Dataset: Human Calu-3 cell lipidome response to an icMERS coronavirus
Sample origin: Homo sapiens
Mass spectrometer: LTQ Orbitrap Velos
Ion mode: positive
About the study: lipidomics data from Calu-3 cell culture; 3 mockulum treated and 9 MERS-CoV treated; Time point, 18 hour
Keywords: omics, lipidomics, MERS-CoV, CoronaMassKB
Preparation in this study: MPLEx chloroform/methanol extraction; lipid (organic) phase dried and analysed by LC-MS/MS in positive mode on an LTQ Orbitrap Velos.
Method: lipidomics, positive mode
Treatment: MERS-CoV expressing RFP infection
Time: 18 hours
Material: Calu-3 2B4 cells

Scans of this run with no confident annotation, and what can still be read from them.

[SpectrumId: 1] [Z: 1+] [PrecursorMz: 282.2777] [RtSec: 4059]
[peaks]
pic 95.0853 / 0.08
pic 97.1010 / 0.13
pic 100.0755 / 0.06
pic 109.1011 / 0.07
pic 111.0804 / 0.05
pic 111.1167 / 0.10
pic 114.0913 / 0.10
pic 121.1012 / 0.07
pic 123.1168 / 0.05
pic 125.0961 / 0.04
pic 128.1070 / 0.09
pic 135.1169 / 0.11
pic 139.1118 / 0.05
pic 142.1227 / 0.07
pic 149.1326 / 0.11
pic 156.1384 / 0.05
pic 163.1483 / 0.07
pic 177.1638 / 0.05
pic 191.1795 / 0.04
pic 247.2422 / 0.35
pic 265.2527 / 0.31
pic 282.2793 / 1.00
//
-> A weak lead: FA 18:1 amide, C18H35NO, [M+H]+.
Peak assignments: 282.2793: precursor; 265.2527: C18H33O+ loss of NH3; 247.2422: C18H31+ loss of H2O + NH3; 156.1384: C9H18NO+; 149.1326: C11H17+; 142.1227: C8H16NO+; 139.1118: C9H15O+; 135.1169: C10H15+; 128.1070: C7H14NO+; 125.0961: C8H13O+; 123.1168: C9H15+; 121.1012: C9H13+; 114.0913: C6H12NO+; 111.1167: C8H15+; 111.0804: C7H11O+; 109.1011: C8H13+; 100.0755: C5H10NO+; 97.1010: C7H13+; 95.0853: C7H11+

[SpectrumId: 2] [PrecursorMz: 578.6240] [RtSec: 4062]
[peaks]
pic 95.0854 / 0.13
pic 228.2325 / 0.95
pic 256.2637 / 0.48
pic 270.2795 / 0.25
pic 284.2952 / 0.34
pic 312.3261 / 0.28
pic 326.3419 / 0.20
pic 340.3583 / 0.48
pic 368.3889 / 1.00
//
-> C39H80NO+; most likely C39H79NO as [M+H]+. No structure assigned. Class: Fatty Acyls. This scan alone may not settle the call.
Candidates for C39H79NO [M+H]+, with the chance of each: 0.12 N-octadecylhenicosanamide, CCCCCCCCCCCCCCCCCCCCC(=O)NCCCCCCCCCCCCCCCCCC; 0.07 nonatriacontanamide, CCCCCCCCCCCCCCCCCCCCCCCCCCCCCCCCCCCCCCC(N)=O; 0.81 not listed
Peak assignments: 368.3889: C24H50NO+; 340.3583: C22H46NO+; 326.3419: C21H44NO+; 312.3261: C20H42NO+; 284.2952: C18H38NO+; 270.2795: C17H36NO+; 256.2637: C16H34NO+; 228.2325: C14H30NO+; 95.0854: C7H11+

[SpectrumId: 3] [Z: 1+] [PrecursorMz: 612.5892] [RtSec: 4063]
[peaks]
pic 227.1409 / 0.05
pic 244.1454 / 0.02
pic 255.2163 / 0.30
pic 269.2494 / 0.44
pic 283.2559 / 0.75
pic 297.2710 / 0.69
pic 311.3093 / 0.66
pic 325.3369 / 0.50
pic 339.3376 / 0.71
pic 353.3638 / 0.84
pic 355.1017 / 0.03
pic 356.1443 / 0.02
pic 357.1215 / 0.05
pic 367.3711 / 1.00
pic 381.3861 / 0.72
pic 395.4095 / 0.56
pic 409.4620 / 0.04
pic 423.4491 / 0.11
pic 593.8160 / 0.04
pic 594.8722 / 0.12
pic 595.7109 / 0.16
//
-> Tentative composition C38H78NO4+. Much of the strong signal is not assigned to this ion.

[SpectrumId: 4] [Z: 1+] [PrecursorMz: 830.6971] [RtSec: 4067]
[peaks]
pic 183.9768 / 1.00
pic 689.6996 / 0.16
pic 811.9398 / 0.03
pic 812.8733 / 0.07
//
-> Tentative composition C48H97NO7P+. This scan alone may not settle the call.

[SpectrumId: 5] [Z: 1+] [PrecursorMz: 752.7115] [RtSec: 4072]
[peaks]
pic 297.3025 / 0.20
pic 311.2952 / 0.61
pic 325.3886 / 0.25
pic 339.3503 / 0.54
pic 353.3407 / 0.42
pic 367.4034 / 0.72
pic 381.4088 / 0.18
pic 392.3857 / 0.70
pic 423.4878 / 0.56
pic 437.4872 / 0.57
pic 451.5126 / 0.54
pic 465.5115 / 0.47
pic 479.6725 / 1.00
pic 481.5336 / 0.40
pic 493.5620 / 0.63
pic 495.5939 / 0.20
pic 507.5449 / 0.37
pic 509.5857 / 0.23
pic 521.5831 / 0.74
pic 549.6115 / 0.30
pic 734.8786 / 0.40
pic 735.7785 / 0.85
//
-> Tentative composition C47H94NO5+.

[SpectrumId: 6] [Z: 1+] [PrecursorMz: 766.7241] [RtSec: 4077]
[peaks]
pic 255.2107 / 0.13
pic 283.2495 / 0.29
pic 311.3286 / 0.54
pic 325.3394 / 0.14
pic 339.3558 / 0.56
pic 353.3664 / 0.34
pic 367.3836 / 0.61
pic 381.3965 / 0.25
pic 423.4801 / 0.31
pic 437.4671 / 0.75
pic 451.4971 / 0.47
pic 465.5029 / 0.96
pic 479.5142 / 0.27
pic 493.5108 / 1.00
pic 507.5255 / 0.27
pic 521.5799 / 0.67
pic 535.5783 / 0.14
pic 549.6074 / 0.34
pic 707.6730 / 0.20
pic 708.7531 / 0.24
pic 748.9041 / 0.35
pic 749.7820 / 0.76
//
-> Tentative composition C48H96NO5+.

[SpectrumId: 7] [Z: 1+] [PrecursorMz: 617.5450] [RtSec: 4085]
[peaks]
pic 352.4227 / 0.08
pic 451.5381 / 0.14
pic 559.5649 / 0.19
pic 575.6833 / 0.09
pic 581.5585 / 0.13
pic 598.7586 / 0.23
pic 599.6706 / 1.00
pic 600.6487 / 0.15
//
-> Tentative composition C38H74NaO4+. Another ion of the same compound would help confirm this.

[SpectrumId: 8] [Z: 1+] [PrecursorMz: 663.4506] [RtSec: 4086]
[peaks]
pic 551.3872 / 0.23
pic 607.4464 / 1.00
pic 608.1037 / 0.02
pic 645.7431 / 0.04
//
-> Composition C42H64O4P+; not identified further. This scan alone may not settle the call. Much of the strong signal is not assigned to this ion.

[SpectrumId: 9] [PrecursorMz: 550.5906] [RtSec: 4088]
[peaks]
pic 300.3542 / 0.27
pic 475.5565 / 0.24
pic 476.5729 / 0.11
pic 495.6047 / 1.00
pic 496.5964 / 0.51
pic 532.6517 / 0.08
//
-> Tentative composition C37H76NO+. This scan alone may not settle the call.

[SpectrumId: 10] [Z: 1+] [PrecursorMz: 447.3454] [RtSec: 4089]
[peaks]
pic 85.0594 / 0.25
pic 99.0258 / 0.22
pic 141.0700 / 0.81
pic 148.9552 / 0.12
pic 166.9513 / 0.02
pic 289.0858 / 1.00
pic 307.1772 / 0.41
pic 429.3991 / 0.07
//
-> Tentative composition C28H47O4+. This scan alone may not settle the call. Much of the strong signal is not assigned to this ion.

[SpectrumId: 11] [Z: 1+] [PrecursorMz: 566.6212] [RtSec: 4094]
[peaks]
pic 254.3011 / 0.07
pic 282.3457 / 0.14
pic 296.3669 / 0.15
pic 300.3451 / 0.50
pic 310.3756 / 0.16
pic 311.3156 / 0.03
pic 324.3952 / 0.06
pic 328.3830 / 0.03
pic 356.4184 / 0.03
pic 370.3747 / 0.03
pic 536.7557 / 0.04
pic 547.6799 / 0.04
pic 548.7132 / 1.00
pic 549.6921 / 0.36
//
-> Likely inorganic or metal-containing ion. This scan alone may not settle the call.

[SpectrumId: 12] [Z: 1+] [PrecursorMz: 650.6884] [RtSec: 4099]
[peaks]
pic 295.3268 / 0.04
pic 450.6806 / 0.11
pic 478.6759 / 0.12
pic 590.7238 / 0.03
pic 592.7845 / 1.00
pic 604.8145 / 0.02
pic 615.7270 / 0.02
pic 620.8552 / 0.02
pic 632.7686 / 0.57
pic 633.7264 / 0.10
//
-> Likely inorganic or metal-containing ion.

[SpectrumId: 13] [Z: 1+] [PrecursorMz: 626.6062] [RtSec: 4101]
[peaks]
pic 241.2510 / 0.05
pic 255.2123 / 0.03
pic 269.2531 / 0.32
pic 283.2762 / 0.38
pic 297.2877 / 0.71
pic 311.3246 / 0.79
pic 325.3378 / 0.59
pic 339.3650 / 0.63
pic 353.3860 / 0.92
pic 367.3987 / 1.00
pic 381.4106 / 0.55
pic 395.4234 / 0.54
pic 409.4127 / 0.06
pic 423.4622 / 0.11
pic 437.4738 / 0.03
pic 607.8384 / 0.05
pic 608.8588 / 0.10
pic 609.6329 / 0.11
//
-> Tentative composition C39H80NO4+.

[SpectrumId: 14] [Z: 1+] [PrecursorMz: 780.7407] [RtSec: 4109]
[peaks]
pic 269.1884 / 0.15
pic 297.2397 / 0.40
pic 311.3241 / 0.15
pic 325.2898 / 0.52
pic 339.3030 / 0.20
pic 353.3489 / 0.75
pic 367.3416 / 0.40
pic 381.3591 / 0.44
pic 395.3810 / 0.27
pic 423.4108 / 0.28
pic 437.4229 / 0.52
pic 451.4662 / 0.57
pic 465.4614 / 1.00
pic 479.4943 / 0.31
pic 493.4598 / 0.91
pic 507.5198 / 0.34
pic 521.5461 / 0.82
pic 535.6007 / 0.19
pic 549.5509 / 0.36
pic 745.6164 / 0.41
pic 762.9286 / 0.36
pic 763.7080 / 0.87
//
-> Tentative composition C49H98NO5+.

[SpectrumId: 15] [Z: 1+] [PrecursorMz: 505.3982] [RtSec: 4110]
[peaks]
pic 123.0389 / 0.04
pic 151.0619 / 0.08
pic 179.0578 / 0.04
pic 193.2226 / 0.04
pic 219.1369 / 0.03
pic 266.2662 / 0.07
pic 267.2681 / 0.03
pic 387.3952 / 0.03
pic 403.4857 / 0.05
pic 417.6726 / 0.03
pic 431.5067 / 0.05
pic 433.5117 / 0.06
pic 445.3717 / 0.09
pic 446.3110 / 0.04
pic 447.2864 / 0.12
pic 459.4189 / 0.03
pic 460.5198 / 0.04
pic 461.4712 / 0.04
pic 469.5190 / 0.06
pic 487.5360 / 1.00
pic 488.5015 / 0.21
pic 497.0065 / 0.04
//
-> Tentative composition C30H53N2O4+. This scan alone may not settle the call. Much of the strong signal is not assigned to this ion.

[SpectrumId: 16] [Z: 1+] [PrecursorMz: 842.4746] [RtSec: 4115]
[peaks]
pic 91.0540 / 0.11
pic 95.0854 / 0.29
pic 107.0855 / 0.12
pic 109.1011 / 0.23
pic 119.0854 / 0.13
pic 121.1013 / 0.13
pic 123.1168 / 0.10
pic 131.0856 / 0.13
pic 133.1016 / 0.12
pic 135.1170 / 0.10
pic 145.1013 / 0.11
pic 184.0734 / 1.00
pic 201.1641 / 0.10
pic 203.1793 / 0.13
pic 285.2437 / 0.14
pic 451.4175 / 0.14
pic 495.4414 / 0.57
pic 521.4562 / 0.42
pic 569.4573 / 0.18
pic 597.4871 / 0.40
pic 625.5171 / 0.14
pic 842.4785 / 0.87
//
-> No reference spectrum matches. No confident formula. Small ions: 145.1013 C11H13+, 135.1170 C10H15+, 133.1016 C10H13+, 131.0856 C10H11+, 123.1168 C9H15+, 121.1013 C9H13+, 119.0854 C9H11+, 109.1011 C8H13+, 107.0855 C8H11+, 95.0854 C7H11+, 91.0540 C7H7+.

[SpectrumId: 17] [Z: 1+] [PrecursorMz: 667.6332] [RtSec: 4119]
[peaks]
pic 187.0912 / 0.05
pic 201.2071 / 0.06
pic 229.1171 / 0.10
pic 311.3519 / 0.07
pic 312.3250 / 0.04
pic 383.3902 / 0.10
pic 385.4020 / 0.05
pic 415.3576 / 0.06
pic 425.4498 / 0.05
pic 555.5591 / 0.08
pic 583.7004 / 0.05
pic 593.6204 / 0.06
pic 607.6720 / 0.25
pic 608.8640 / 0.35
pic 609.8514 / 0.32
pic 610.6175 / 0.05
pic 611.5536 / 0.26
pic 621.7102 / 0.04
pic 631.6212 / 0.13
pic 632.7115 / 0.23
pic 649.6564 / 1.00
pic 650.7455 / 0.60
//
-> Likely inorganic or metal-containing ion.

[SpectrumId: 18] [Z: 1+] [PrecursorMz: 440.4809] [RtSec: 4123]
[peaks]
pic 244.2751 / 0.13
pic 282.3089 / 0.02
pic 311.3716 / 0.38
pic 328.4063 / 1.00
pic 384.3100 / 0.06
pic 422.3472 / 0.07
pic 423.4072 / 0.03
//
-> Composition C29H62NO+; not identified further. This scan alone may not settle the call.

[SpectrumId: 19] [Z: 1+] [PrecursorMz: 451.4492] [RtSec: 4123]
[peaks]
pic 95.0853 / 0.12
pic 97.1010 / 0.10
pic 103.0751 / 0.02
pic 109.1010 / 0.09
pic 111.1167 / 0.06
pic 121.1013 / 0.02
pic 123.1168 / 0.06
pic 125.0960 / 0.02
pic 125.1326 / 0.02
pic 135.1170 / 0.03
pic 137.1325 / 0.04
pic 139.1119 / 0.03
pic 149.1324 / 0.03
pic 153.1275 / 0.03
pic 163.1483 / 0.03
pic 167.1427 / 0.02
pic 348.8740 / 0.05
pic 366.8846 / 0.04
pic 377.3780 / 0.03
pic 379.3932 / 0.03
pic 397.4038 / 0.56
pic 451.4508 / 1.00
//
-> Tentative composition C30H59O2+. This scan alone may not settle the call.
Candidates for C30H58O2 [M+H]+, with the chance of each: 0.04 Cetyl myristoleate, CCCCC=CCCCCCCCC(=O)OCCCCCCCCCCCCCCCC; 0.03 decyl icos-5-enoate, CCCCCCCCCCCCCCC=CCCCC(=O)OCCCCCCCCCC; 0.03 Lauryl oleate, CCCCCCCCC=CCCCCCCCC(=O)OCCCCCCCCCCCC; 0.90 not listed
Peak assignments: 451.4508: precursor; 397.4038: C26H53O2+ loss of C4H6; 379.3932: C26H51O+ loss of C4H8O; 377.3780: C26H49O+ loss of C4H10O; 163.1483: C12H19+; 153.1275: C10H17O+; 149.1324: C11H17+; 139.1119: C9H15O+; 137.1325: C10H17+; 135.1170: C10H15+; 125.1326: C9H17+; 125.0960: C8H13O+; 123.1168: C9H15+; 111.1167: C8H15+; 109.1010: C8H13+; 97.1010: C7H13+; 95.0853: C7H11+

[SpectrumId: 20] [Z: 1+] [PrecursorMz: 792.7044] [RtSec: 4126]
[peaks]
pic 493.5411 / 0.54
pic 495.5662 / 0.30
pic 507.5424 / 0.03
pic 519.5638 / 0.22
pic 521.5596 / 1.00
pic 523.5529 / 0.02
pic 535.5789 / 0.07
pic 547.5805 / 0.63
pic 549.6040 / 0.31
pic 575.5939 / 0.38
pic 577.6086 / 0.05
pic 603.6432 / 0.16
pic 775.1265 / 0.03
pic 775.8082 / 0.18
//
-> Tentative composition C49H94NO6+.

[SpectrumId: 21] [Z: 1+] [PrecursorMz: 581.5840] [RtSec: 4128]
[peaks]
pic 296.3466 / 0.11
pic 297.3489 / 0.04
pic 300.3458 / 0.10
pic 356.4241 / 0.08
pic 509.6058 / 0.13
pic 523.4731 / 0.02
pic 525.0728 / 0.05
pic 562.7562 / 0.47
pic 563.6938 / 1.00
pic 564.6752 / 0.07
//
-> Tentative composition C38H77O3+. Another ion of the same compound would help confirm this.

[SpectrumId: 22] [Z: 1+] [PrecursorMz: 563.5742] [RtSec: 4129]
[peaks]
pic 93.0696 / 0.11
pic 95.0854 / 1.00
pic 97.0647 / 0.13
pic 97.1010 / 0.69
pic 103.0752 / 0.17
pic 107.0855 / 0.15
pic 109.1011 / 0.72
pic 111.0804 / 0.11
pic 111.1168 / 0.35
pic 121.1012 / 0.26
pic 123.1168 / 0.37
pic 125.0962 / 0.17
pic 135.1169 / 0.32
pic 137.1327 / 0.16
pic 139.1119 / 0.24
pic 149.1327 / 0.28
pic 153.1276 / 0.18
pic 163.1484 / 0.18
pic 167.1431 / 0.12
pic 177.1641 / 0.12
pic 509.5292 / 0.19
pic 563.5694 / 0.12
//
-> Tentative composition C38H75O2+. This scan alone may not settle the call.
Peak assignments: 509.5292: C34H69O2+ loss of C4H6; 177.1641: C13H21+; 167.1431: C11H19O+; 163.1484: C12H19+; 153.1276: C10H17O+; 149.1327: C11H17+; 139.1119: C9H15O+; 137.1327: C10H17+; 135.1169: C10H15+; 125.0962: C8H13O+; 123.1168: C9H15+; 121.1012: C9H13+; 111.1168: C8H15+; 111.0804: C7H11O+; 109.1011: C8H13+; 107.0855: C8H11+; 103.0752: C5H11O2+; 97.1010: C7H13+; 97.0647: C6H9O+; 95.0854: C7H11+; 93.0696: C7H9+
